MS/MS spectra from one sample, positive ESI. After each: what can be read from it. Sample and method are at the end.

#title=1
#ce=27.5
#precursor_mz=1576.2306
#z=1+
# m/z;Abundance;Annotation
184.074;1.000;C5H15NO4P+
1388.488;0.122;
966.010;0.120;
381.978;0.112;
441.537;0.102;
329.777;0.101;
268.172;0.091;C18H22NO+
271.996;0.082;
132.398;0.069;
146.984;0.067;C4H4O4P+
161.406;0.060;
115.713;0.052;
//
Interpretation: Probably PC 36:1, C44H86NO8P, as [2M+H]+. Another ion of the same compound would help confirm this. Estimated probability 0.78. Retention time: 13.4 min.

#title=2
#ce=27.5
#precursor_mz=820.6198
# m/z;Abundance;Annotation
184.074;1.000;C5H15NO4P+
146.982;0.522;
91.952;0.473;
761.550;0.412;C45H78O7P+ (C3H9N lost)
86.097;0.354;C5H12N+
637.550;0.161;
57.070;0.152;C4H9+
72.962;0.144;
71.086;0.136;C5H11+
114.856;0.117;
//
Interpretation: Likely formula C48H86NO7P ([M+H]+, ion C48H87NO7P+). Class: Glycerophospholipids. A better scan would help confirm this. Estimated probability 0.78. Retention time: 13.4 min.

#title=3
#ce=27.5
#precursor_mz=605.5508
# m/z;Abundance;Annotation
95.086;1.000;C7H11+
57.070;0.742;C4H9+
570.549;0.649;
299.260;0.648;C18H35O3+
346.334;0.604;
605.550;0.573;precursor
81.070;0.557;C6H9+
83.086;0.431;C6H11+
71.086;0.403;C5H11+
85.101;0.355;C6H13+
123.118;0.347;C9H15+
97.101;0.294;C7H13+
139.979;0.256;
116.988;0.244;
94.922;0.233;
53.947;0.203;
//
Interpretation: Likely formula C39H74O5 ([M+H-H2O]+, ion C39H73O4+). A better scan would help confirm this. Estimated probability 0.79. The spectrum may be mixed. Retention time: 13.4 min.

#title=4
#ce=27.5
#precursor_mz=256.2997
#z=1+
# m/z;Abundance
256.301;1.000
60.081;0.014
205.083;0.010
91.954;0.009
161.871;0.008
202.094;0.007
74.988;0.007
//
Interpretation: Composition C17H38N+; not identified further. Retention time: 13.4 min.

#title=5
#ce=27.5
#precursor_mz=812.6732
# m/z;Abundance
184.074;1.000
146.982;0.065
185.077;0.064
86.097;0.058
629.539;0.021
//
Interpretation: Probably SM 42:3;O2, C47H91N2O6P, as [M+H]+. What was isolated is the M+1 isotope of that ion. Estimated probability 0.83. The spectrum may be mixed. Retention time: 13.4 min.

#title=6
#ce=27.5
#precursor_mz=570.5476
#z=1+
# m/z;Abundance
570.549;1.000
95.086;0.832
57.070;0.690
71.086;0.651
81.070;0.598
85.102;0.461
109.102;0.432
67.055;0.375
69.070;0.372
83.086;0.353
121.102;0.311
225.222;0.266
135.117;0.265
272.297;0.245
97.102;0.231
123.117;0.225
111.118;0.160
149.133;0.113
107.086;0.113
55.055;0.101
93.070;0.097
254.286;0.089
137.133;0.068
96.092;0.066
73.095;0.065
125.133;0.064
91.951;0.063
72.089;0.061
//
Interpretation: Ranked ion formulas (unconfirmed): C35H72NO4+ (100% of fragment height). If C35H72NO4+: fragment formulas: 272.297 C17H38NO+, 254.286 C17H36N+, 225.222 C15H29O+, 149.133 C11H17+, 137.133 C10H17+, 135.117 C10H15+, 125.133 C9H17+, 123.117 C9H15+, 121.102 C9H13+, 111.118 C8H15+, 109.102 C8H13+, 107.086 C8H11+, 97.102 C7H13+, 95.086 C7H11+, 93.070 C7H9+, 85.102 C6H13+, 83.086 C6H11+, 81.070 C6H9+, 71.086 C5H11+, 69.070 C5H9+, 67.055 C5H7+, 57.070 C4H9+, 55.055 C4H7+. Retention time: 13.4 min.

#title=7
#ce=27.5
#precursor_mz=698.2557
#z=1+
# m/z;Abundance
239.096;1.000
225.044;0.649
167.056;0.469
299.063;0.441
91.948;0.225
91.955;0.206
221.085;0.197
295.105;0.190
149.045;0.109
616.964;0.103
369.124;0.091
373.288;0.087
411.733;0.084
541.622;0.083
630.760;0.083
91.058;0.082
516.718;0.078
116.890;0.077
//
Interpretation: Reads as siloxane background ion. Estimated probability 0.95. Retention time: 13.4 min.

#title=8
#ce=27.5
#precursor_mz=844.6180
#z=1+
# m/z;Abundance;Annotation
661.558;1.000;
146.982;0.785;C2H5NaO4P+
785.541;0.528;
86.097;0.497;C5H12N+
91.948;0.348;
91.954;0.298;
85.102;0.249;C6H13+
779.482;0.206;
184.075;0.183;
350.219;0.175;
401.470;0.164;
71.086;0.163;C5H11+
//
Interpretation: Likely formula C48H88NO7P ([M+Na]+, ion C48H88NNaO7P+). Estimated probability 0.80. Retention time: 13.4 min.

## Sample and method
Instrument: Thermo Q Exactive Orbitrap
Sample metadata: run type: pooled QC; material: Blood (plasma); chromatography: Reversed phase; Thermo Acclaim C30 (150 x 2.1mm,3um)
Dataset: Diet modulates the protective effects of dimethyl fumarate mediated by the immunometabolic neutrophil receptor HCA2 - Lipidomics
